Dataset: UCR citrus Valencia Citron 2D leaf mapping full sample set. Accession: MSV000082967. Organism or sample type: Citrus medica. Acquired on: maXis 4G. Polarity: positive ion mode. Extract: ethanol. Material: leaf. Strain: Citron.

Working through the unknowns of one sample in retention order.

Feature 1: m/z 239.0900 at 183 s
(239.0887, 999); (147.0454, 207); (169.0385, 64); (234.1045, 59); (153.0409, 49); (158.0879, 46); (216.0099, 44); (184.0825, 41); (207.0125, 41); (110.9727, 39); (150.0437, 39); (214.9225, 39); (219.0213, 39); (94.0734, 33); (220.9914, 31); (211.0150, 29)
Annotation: Tentative composition C12H15O5+. May be an in-source fragment.

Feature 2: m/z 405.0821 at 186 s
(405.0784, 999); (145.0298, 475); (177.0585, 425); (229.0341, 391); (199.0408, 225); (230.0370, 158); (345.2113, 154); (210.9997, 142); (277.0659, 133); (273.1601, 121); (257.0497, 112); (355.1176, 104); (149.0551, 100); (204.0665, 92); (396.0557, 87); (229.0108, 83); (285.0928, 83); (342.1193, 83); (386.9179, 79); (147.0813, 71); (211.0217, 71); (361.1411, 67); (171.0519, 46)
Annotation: Ion formula C17H18NaO10+; adduct and structure open. This scan alone may not settle the call.

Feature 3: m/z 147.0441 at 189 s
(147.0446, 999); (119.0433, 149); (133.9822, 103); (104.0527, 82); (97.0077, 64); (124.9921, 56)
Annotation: Ion formula C9H7O2+; adduct and structure open. This scan alone may not settle the call.

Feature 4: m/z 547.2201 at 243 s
(547.2147, 999) (precursor); (469.1899, 554); (487.1987, 402) (C26H31O9+ loss of C2H4O2); (433.1661, 359); (441.1930, 350) (C25H29O7+); (445.1888, 346); (405.1723, 290) (C18H29O10+); (488.2034, 277); (413.1960, 267) (C24H29O6+); (303.1478, 234); (353.1731, 221) (C22H25O4+); (505.2049, 218) (C26H33O10+ loss of C2H2O); (291.1279, 198); (459.2040, 185) (C25H31O8+ loss of C3H4O3); (363.1604, 181) (C23H23O4+); (369.1479, 181) (C25H21O3+); (305.1516, 171) (C21H21O2+); (169.0717, 168); (298.0491, 162); (451.1848, 158); (381.1705, 152) (C23H25O5+); (253.1315, 142); (417.2037, 139) (C27H29O4+); (379.1928, 125); (307.1288, 122); (387.1545, 122); (470.1866, 122); (259.1056, 119)
Annotation: Tentative composition C28H35O11+. This scan alone may not settle the call.

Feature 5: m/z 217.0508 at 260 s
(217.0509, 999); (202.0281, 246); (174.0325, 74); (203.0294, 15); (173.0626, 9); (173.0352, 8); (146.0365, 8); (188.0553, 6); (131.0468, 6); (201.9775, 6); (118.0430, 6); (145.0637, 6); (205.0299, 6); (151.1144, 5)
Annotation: Ion formula C12H9O4+; adduct and structure open. This scan alone may not settle the call.

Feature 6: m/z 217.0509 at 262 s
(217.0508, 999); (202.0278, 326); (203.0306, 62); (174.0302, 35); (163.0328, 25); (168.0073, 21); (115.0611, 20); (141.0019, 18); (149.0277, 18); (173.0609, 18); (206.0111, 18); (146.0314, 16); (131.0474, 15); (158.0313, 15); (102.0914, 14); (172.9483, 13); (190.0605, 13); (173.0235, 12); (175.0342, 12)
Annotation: Ion formula C12H9O4+; adduct and structure open. This scan alone may not settle the call.

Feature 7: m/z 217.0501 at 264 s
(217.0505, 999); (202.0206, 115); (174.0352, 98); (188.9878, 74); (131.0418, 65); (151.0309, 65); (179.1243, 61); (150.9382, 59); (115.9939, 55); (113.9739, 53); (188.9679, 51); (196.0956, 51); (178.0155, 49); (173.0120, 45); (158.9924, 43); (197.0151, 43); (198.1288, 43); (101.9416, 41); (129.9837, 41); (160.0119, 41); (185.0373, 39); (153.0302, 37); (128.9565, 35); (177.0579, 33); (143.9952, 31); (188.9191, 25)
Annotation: Ion formula C12H9O4+; adduct and structure open. This scan alone may not settle the call.

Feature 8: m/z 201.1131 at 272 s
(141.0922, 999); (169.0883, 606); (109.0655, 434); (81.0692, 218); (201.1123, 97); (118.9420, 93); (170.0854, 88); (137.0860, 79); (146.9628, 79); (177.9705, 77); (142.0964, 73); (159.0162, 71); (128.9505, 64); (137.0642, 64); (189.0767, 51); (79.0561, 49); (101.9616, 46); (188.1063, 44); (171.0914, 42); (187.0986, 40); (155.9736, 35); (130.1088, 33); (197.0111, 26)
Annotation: Ion formula C10H17O4+; adduct and structure open. This scan alone may not settle the call.
